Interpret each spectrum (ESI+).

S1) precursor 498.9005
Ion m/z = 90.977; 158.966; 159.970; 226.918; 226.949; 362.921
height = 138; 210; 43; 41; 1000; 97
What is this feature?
Likely inorganic or metal-containing ion. Confidence 0.80. It comes off at 10.1 min.

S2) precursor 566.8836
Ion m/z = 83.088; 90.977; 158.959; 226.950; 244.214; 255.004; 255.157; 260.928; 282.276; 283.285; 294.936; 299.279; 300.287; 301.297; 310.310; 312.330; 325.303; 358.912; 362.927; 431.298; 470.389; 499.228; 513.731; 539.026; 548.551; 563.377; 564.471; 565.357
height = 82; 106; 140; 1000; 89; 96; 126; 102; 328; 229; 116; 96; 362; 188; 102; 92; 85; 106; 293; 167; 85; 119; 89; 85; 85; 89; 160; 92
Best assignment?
Likely inorganic or metal-containing ion. A better scan would help confirm this. Confidence 0.54. It comes off at 10.1 min.

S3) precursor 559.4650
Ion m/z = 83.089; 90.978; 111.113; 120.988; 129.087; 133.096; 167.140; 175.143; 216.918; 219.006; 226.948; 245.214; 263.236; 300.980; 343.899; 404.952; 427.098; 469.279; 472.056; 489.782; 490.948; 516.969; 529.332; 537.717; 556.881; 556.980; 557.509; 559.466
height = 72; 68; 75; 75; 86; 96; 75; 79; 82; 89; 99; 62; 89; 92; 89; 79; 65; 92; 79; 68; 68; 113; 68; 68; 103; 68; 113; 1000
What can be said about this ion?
Tentative composition C36H63O4+. A better scan would help confirm this. It comes off at 10.1 min.

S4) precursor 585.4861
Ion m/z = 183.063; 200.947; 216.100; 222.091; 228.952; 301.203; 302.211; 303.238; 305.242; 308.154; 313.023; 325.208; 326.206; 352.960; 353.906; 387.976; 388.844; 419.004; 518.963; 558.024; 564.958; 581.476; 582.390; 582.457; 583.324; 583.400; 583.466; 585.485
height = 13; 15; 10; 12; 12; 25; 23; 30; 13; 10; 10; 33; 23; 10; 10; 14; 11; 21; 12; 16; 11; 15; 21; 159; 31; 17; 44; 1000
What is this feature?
Tentative composition C36H66NaO4+. Another ion of the same compound would help confirm this. It comes off at 10.1 min.

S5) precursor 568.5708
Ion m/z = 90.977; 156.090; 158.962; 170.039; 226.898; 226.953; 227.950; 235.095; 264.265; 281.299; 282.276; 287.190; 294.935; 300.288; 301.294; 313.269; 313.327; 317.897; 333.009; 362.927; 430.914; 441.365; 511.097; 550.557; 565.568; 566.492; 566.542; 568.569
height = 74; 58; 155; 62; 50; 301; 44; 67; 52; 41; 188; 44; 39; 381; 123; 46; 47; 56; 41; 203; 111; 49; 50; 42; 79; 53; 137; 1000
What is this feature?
Tentative composition C36H74NO3+. A better scan would help confirm this. It comes off at 10.2 min.

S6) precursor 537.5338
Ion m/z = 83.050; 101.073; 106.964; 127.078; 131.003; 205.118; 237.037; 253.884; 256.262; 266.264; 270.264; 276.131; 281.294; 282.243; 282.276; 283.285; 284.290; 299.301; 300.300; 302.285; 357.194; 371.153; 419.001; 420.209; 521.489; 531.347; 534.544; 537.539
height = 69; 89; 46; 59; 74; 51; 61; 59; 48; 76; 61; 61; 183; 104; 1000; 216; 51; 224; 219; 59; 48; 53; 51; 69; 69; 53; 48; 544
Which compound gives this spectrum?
Tentative composition C34H69N2O2+. Confidence 0.58. It comes off at 10.4 min.
Fragment ions: 83.050: C5H7O+ | 256.262: C16H34NO+ | 281.294: C18H37N2+ | 282.243: C17H32NO2+ | 282.276: C18H36NO+ | 537.539: C34H69N2O2+ (precursor)
Ranked candidates for C34H68N2O2 [M+H]+: N-[2-(hexadecanoylamino)ethyl]hexadecanamide, CCCCCCCCCCCCCCCC(=O)NCCNC(=O)CCCCCCCCCCCCCCC: 0.39 | other: 0.61

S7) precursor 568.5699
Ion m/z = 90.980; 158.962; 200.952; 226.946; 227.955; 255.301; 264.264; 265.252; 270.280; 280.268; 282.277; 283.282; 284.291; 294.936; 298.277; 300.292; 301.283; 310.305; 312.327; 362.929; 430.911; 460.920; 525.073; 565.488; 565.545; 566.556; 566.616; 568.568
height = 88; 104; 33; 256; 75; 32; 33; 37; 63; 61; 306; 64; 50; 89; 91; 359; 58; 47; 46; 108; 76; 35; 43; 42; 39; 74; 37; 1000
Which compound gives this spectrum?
The ion is C36H74NO3+. A better scan would help confirm this. It comes off at 10.2 min.

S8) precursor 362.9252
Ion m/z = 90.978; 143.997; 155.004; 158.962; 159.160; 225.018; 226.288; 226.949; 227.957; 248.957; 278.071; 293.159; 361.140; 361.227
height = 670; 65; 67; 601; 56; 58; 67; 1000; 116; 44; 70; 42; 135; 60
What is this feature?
Likely inorganic or metal-containing ion. Confidence 0.80. It comes off at 10.1 min.

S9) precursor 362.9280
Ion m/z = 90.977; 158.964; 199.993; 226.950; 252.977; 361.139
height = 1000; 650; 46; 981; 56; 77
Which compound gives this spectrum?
Likely salt cluster ion: C2H9O10SNa6+. Confidence 0.97. It comes off at 10.2 min.

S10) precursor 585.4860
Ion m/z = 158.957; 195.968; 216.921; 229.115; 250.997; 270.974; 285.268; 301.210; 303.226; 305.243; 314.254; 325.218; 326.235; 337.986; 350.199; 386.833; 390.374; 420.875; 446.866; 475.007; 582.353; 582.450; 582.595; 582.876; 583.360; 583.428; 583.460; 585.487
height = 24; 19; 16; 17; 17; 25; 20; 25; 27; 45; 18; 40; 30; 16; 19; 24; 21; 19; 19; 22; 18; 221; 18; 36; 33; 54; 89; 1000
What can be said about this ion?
Tentative composition C36H66NaO4+. A better scan would help confirm this. It comes off at 10.1 min.

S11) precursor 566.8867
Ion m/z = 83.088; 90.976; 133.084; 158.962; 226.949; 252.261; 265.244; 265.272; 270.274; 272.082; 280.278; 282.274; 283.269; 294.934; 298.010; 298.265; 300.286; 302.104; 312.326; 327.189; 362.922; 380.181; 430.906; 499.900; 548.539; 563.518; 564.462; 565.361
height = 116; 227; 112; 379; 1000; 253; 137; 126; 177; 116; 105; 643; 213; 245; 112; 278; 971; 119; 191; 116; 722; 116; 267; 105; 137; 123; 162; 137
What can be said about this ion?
Likely inorganic or metal-containing ion. A better scan would help confirm this. Confidence 0.56. It comes off at 10.2 min.

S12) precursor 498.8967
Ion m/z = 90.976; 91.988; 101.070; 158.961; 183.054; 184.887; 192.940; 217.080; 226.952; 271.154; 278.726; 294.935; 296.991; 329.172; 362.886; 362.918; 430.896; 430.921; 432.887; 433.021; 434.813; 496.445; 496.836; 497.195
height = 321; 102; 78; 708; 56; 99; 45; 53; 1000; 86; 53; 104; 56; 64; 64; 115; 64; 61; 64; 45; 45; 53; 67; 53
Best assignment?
Likely inorganic or metal-containing ion. Confidence 0.80. It comes off at 10.2 min.

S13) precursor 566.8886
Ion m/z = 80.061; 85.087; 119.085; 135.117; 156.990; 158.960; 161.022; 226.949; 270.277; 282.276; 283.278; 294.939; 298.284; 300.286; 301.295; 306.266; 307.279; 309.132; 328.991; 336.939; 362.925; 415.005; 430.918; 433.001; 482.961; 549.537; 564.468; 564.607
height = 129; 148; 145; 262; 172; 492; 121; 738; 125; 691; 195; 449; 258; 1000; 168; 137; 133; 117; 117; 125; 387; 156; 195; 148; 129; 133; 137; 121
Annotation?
Likely inorganic or metal-containing ion. A better scan would help confirm this. Confidence 0.57. It comes off at 10.1 min.

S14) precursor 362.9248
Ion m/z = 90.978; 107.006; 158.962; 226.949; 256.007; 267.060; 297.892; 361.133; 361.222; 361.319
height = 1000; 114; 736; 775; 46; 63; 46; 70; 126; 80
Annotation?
Likely inorganic or metal-containing ion. Confidence 0.80. It comes off at 10.1 min.

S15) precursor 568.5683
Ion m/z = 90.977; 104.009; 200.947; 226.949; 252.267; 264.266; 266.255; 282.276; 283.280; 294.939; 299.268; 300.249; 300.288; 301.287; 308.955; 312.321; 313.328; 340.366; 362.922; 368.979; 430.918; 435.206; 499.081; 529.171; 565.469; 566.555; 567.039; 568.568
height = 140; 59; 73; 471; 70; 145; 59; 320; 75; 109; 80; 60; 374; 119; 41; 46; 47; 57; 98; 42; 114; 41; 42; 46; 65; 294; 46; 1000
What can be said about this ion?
The ion is C36H74NO3+. A better scan would help confirm this. It comes off at 10.2 min.

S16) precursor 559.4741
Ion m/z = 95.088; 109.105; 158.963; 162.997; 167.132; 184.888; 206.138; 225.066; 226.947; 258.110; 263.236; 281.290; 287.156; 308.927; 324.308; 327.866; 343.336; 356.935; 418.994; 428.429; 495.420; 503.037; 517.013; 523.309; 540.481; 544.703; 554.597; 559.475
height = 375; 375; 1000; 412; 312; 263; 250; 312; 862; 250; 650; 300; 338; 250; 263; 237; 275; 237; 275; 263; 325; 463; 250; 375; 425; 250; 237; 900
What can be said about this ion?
Tentative composition C36H63O4+. A better scan would help confirm this. It comes off at 10.2 min.

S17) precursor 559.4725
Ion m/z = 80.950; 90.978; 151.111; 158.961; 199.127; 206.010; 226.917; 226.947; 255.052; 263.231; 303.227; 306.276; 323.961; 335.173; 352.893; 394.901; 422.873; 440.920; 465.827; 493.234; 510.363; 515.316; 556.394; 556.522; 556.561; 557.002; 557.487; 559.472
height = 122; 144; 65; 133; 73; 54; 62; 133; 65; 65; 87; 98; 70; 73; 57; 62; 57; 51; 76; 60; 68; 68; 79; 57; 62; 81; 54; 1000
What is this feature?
Tentative composition C36H63O4+. A better scan would help confirm this. It comes off at 10.2 min.

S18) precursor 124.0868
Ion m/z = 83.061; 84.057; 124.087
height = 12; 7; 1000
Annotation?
The ion is C6H10N3+. A better scan would help confirm this. Confidence 0.97. It comes off at 10.2 min.
Fragment ions: 83.061: C4H7N2+ loss of C2H3N | 84.057: C3H6N3+ loss of C3H4 | 124.087: C6H10N3+ (precursor)

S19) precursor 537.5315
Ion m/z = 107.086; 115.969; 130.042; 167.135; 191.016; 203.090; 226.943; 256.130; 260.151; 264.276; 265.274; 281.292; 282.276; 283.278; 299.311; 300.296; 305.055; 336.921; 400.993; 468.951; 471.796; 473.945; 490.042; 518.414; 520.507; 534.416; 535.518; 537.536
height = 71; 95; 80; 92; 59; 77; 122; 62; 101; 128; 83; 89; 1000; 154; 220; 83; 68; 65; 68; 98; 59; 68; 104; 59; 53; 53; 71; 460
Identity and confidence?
Tentative composition C34H69N2O2+. Much of the strong signal is not assigned to this ion. It comes off at 10.3 min.

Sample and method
Organism: Homo sapiens
MS platform: impact
Sample metadata: time: day 24; material: feces; extract: ethanol-water (9:1); clinical group: healthy; method: C18 reverse phase, ESI positive, Maxis Impact HD
Project: Malawi Legume Study
MassIVE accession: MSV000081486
